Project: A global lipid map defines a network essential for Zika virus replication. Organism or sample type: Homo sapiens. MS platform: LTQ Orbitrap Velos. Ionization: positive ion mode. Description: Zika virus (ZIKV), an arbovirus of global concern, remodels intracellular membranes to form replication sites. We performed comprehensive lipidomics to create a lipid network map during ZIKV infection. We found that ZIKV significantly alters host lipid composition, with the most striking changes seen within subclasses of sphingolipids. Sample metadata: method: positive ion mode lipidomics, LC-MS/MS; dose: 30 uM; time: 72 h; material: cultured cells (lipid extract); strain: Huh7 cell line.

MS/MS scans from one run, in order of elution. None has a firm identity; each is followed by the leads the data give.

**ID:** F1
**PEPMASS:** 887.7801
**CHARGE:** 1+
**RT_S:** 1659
(95.0853,452) <C7H11+>, (109.1009,281) <C8H13+>, (121.1014,366) <C9H13+>, (123.1169,186) <C9H15+>, (135.1169,309) <C10H15+>, (149.1328,206) <C11H17+>, (265.2522,212) <C18H33O+>, (587.5062,261) <C38H67O4+>,
(588.5069,839), (589.5208,370) <C38H69O4+>, (590.5230,999), (601.5215,302) <C39H69O4+>, (602.5247,547), (616.5391,456)
//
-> Ion formula probably C55H103N2O6+. This ion alone may not settle the call.

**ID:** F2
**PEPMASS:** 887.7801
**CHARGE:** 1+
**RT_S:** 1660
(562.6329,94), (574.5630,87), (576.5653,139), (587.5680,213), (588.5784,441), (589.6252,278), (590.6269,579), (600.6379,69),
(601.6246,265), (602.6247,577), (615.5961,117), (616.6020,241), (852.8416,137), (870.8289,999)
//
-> Ion formula probably C55H103N2O6+. This ion alone may not settle the call.

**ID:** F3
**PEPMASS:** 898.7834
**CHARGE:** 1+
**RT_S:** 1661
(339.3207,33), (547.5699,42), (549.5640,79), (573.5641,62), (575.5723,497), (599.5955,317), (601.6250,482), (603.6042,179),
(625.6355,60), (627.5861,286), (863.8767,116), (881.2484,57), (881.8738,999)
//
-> Ion formula probably C57H104NO6+.

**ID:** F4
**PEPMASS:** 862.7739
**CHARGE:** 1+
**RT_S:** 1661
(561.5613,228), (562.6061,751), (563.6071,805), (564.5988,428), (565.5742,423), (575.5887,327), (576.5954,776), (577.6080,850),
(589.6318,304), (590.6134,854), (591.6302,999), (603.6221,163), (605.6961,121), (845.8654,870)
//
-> Ion formula probably C54H102NO6+. The selected precursor is its M+2 isotope peak.

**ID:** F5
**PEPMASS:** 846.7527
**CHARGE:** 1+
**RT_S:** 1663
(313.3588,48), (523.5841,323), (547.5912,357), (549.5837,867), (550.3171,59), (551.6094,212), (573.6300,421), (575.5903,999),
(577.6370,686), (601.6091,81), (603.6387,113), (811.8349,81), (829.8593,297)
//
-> The ion is C53H100NO6+. A better scan would help confirm this.

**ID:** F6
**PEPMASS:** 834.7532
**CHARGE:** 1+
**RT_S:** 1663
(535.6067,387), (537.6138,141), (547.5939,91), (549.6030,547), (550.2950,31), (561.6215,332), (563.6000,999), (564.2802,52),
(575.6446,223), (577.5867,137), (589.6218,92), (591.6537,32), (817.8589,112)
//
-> Ion formula probably C52H100NO6+.

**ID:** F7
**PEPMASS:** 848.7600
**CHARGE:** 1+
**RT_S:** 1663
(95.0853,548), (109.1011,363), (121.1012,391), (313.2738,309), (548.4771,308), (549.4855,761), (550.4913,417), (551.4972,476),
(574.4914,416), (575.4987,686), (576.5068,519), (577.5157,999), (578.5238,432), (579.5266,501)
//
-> The ion is C53H100NO6+. The selected precursor is its M+2 isotope peak.

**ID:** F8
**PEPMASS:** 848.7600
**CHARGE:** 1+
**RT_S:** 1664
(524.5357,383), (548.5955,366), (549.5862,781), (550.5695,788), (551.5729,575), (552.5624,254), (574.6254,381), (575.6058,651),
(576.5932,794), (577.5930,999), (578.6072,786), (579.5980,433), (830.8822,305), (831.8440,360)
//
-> Ion formula probably C53H100NO6+. The selected precursor is its M+2 isotope peak.

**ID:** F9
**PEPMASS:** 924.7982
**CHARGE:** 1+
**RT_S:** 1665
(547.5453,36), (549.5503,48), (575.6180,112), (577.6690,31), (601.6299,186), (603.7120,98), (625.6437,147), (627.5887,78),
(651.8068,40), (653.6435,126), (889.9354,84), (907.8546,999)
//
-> Ion formula probably C59H106NO6+. A better scan would help confirm this. Some main peaks are unassigned, so the spectrum may be mixed.

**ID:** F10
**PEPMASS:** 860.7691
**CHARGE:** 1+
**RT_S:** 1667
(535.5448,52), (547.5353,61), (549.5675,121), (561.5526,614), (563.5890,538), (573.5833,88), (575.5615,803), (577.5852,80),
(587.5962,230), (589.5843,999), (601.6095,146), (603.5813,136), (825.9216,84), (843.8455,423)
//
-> Ion formula probably C54H102NO6+.

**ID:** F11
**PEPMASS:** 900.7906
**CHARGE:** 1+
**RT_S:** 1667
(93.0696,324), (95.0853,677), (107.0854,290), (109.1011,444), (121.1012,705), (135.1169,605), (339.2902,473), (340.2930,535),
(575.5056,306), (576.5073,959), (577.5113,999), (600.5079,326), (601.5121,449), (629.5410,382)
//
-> Ion formula probably C57H104NO6+. The selected precursor is its M+2 isotope peak.

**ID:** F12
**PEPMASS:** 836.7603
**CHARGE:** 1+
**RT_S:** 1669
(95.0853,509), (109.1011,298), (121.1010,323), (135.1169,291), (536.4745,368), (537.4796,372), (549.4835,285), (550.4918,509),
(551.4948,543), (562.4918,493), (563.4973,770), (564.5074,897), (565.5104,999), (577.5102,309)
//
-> Ion formula probably C52H100NO6+. The selected precursor is its M+2 isotope peak.

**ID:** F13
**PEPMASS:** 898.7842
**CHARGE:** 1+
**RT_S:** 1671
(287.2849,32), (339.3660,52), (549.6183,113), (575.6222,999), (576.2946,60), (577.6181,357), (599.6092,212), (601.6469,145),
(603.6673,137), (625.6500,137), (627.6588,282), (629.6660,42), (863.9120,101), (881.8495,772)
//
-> Ion formula probably C57H104NO6+.

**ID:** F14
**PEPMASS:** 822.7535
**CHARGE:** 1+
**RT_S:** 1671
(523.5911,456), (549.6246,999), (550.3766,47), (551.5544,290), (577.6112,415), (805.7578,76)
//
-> The ion is C51H100NO6+. A better scan would help confirm this.

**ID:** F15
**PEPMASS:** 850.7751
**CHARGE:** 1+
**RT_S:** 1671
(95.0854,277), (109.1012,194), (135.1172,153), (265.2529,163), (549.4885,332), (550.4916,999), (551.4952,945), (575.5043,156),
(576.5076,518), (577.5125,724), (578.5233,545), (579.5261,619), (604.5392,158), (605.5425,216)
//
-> The ion is C53H102NO6+. The selected precursor is its M+2 isotope peak.
